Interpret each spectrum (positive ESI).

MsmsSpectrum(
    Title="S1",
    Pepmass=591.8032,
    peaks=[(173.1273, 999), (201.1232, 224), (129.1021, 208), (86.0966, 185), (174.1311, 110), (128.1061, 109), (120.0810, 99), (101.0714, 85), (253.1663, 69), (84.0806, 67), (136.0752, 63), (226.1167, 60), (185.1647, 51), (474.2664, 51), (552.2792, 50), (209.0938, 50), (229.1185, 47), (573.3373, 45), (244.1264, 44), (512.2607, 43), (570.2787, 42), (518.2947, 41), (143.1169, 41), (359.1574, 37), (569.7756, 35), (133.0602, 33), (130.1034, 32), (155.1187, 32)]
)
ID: By mass alone: 120.0810 C8H10N+, 101.0714 C4H9N2O+, 86.0966 C5H12N+, 84.0806 C5H10N+. Elutes at 3.9 min.

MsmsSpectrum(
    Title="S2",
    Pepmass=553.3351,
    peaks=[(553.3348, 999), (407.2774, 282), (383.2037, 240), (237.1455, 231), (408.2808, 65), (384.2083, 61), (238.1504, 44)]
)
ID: Ion C28H50NaO9+, likely [M+Na]+ of C28H50O9; structure open. Elutes at 7.9 min.
Structure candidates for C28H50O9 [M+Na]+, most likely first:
CCCCCCC=CCC(CC(=O)OC(CCCCCCC)CC(=O)O)OC1OC(C)C(O)C(O)C1O (0.30)
CCCCC=CCC(CC(=O)OC(CCCCCCCCC)CC(=O)O)OC1OC(C)C(O)C(O)C1O (0.06)
something else (0.64)

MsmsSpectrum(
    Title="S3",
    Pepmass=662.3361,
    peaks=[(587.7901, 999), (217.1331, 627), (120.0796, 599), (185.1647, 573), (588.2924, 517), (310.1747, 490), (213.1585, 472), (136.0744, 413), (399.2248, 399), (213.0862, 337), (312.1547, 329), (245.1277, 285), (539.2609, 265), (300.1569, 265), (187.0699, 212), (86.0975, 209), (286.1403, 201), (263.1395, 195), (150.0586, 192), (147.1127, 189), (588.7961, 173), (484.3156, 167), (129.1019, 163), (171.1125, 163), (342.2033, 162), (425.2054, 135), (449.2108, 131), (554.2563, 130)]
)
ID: Ion formula probably C27H48N7O12+. The call may need more than this one scan. Elutes at 3.9 min.
Assigned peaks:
m/z 86.0975 C5H12N+
m/z 120.0796 C8H10N+
m/z 129.1019 C6H13N2O+
m/z 136.0744 C8H10NO+
m/z 147.1127 C6H15N2O2+
m/z 171.1125 C8H15N2O2+
m/z 185.1647 C10H21N2O+
m/z 187.0699 C7H11N2O4+
m/z 213.1585 C11H21N2O2+
m/z 217.1331 C13H17N2O+
m/z 245.1277 C14H17N2O2+
m/z 588.2924 C24H42N7O10+ (loss of C3H6O2)
Structure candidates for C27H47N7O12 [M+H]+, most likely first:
CC(C)C(NC(=O)C(CCC(=O)O)NC(=O)C(NC(=O)C(NC(=O)C(NC(=O)C(N)CC(N)=O)C(C)C)C(C)O)C(C)O)C(=O)O (in silico) (0.11)
something else (0.89)

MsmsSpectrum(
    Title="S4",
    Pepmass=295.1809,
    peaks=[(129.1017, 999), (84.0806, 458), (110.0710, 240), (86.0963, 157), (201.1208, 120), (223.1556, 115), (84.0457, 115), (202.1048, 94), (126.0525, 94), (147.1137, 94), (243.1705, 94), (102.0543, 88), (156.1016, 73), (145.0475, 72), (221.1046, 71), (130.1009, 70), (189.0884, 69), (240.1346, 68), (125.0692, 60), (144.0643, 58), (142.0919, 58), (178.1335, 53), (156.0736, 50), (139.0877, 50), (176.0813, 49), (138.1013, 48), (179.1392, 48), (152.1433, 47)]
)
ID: Tentative formulas, best first: C19H23N2O+, score 0.79. If right, neutral C19H22N2O, [M+H]+. Under C19H23N2O+: peaks explained: 221.1046 C15H13N2+, 152.1433 C10H18N+, 129.1017 C6H13N2O+, 125.0692 C6H9N2O+, 86.0963 C5H12N+, 84.0806 C5H10N+. Elutes at 3.1 min.

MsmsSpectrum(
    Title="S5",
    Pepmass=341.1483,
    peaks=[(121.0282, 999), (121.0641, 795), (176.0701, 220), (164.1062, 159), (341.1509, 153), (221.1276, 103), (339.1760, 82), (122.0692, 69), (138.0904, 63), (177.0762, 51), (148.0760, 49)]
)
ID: Ion C19H21N2O4+, likely [M+H]+ of C19H20N2O4; structure open. Elutes at 5.6 min.
Assigned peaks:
m/z 121.0282 C7H5O2+
m/z 121.0641 C8H9O+
m/z 138.0904 C8H12NO+
m/z 148.0760 C9H10NO+
m/z 164.1062 C10H14NO+
m/z 176.0701 C10H10NO2+
m/z 221.1276 C12H17N2O2+
m/z 341.1509 precursor

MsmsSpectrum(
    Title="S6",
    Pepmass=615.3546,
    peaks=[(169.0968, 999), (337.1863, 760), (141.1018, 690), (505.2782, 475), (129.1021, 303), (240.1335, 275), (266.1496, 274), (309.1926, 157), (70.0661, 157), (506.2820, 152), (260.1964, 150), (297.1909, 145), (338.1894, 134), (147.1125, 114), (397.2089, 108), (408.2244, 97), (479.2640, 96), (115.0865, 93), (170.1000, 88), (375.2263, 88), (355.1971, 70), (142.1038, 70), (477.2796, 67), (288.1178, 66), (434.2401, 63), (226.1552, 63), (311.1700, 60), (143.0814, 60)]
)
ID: Ion formula probably C27H48N7O9+. What was isolated is the M+1 isotope of that ion. Elutes at 3.5 min.

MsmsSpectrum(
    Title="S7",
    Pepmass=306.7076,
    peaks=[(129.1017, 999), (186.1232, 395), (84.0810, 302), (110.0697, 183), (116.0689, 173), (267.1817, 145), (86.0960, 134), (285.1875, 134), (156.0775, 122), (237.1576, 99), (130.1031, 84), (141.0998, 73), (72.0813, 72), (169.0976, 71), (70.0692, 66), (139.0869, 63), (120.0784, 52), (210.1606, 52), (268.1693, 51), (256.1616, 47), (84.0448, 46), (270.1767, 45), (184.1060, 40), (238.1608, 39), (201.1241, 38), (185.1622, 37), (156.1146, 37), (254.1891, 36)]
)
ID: By mass alone: 86.0960 C5H12N+, 84.0810 C5H10N+, 72.0813 C4H10N+. Elutes at 3.2 min.

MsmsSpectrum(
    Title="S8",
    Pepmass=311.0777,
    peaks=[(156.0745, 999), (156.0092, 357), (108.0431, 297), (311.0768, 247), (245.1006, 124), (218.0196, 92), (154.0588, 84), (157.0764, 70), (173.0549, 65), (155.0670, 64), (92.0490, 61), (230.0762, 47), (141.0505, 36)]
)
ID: Composition C12H15N4O4S+; not identified further. This scan alone may not settle the call. Elutes at 4.3 min.

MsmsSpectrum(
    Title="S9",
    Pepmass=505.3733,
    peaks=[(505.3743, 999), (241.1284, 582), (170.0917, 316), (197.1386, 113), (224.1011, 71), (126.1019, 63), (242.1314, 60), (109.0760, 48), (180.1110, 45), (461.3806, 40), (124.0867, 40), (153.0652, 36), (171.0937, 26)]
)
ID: Tentatively CCCCCCCCC=CCCCCCCCC(=O)NCCC(=O)NC(Cc1cncn1C)C(=O)O or a related isomer (C28H48N4O4, [M+H]+). Likely class: Carboxylic acids and derivatives. Elutes at 6.8 min.
Assigned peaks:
m/z 109.0760 C6H9N2+
m/z 124.0867 C6H10N3+
m/z 126.1019 C6H12N3+
m/z 153.0652 C7H9N2O2+
m/z 170.0917 C7H12N3O2+
m/z 180.1110 C9H14N3O+
m/z 197.1386 C9H17N4O+
m/z 224.1011 C10H14N3O3+
m/z 241.1284 C10H17N4O3+
m/z 461.3806 C27H49N4O2+ (loss of CO2)
m/z 505.3743 precursor
Structure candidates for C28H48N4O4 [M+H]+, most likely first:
CCCCCCCCC=CCCCCCCCC(=O)NCCC(=O)NC(Cc1cncn1C)C(=O)O (0.69)
something else (0.31)

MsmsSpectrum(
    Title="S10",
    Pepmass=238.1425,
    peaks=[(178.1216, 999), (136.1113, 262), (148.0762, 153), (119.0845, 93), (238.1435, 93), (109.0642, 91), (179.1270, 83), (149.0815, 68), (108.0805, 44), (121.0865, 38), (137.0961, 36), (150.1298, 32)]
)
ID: Ion C13H20NO3+, likely [M+H]+ of C13H19NO3; structure open. Elutes at 5.5 min.
Assigned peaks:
m/z 108.0805 C7H10N+
m/z 109.0642 C7H9O+
m/z 119.0845 C9H11+
m/z 136.1113 C9H14N+
m/z 148.0762 C9H10NO+ (loss of C4H10O2)
m/z 178.1216 C11H16NO+ (loss of C2H4O2)
m/z 238.1435 precursor

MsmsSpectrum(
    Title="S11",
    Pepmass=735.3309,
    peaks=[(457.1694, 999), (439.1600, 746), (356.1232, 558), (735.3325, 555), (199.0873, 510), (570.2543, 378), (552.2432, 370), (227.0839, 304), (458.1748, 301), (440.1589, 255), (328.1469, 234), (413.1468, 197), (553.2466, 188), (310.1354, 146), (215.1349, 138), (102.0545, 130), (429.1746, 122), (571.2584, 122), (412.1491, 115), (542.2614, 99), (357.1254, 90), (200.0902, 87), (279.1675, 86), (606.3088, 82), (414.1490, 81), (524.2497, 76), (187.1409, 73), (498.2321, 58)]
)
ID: By mass alone: 102.0545 C4H8NO2+. Tentative formulas, best first: C36H51N2O14+, score 0.08. Elutes at 4.3 min.

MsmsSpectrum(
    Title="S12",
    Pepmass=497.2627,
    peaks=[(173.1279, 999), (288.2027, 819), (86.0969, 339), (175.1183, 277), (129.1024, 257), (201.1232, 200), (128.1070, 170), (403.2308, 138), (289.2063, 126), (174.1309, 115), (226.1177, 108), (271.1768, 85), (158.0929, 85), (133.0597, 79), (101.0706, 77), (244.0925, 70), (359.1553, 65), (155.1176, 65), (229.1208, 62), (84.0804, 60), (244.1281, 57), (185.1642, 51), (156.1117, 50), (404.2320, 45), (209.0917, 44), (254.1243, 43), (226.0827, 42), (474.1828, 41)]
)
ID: By mass alone: 101.0706 C4H9N2O+, 86.0969 C5H12N+, 84.0804 C5H10N+. Tentative formulas, best first: C28H37N2O6+, score 0.10. Elutes at 3.5 min.

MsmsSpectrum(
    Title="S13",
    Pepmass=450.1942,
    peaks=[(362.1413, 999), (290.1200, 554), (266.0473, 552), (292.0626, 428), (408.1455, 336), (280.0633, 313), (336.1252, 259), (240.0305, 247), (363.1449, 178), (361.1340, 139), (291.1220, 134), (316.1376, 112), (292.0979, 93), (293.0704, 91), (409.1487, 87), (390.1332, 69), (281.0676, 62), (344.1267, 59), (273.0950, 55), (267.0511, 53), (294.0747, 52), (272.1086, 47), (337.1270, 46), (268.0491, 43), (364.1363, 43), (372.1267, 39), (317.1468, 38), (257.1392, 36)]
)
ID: Ion formula probably C23H32NO6S+. Elutes at 5.9 min.
Assigned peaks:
m/z 266.0473 C12H12NO4S+
m/z 272.1086 C16H18NOS+
m/z 273.0950 C16H17O2S+
m/z 280.0633 C13H14NO4S+
m/z 290.1200 C16H20NO2S+
m/z 292.0626 C14H14NO4S+
m/z 292.0979 C15H18NO3S+
m/z 316.1376 C18H22NO2S+
m/z 336.1252 C17H22NO4S+
m/z 362.1413 C19H24NO4S+ (loss of C4H8O2)
m/z 364.1363 C22H22NO2S+ (loss of CH10O4)
m/z 390.1332 C20H24NO5S+ (loss of C3H8O)
m/z 408.1455 C20H26NO6S+ (loss of C3H6)

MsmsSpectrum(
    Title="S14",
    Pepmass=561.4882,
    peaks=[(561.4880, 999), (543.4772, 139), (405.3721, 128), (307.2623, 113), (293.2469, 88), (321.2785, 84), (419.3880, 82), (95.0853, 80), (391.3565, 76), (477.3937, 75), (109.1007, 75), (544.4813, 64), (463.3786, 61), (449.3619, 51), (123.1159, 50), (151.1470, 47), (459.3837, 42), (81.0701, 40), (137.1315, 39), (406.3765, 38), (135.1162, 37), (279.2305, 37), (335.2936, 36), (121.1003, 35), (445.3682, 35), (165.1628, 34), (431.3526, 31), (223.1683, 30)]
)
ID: Ion formula probably C36H65O4+. Likely class: Fatty Acyls. Elutes at 8.6 min.
Assigned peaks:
m/z 81.0701 C6H9+
m/z 95.0853 C7H11+
m/z 109.1007 C8H13+
m/z 121.1003 C9H13+
m/z 123.1159 C9H15+
m/z 135.1162 C10H15+
m/z 137.1315 C10H17+
m/z 151.1470 C11H19+
m/z 165.1628 C12H21+
m/z 223.1683 C14H23O2+
m/z 279.2305 C18H31O2+
m/z 293.2469 C19H33O2+
m/z 307.2623 C20H35O2+
m/z 321.2785 C21H37O2+
m/z 335.2936 C22H39O2+
m/z 391.3565 C26H47O2+
m/z 405.3721 C27H49O2+
m/z 419.3880 C28H51O2+
m/z 431.3526 C28H47O3+
m/z 445.3682 C29H49O3+
m/z 449.3619 C28H49O4+
m/z 459.3837 C30H51O3+
m/z 463.3786 C29H51O4+ (loss of C7H14)
m/z 477.3937 C30H53O4+ (loss of C6H12)
m/z 543.4772 C36H63O3+ (loss of H2O)
m/z 561.4880 precursor

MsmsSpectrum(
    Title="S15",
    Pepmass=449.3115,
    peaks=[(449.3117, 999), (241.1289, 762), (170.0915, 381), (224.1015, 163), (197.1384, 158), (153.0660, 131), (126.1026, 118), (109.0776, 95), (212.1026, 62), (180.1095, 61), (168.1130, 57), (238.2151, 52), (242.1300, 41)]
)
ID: Tentative formulas, best first: C24H41N4O4+, score 0.10. Elutes at 5.7 min.

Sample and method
Source given for the study: food metagenome
Mass spectrometer: maXis
Study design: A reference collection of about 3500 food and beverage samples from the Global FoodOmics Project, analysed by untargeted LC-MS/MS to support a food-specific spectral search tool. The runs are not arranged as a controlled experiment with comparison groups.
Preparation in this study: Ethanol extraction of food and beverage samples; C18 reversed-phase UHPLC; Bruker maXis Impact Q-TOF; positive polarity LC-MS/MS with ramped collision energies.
Run details: extract: ethanol; method: C18 RP-UHPLC, Bruker maXis Impact Q-TOF, positive mode LC-MS/MS; material: food and beverage
Title: Global Foodomics dataset 3500
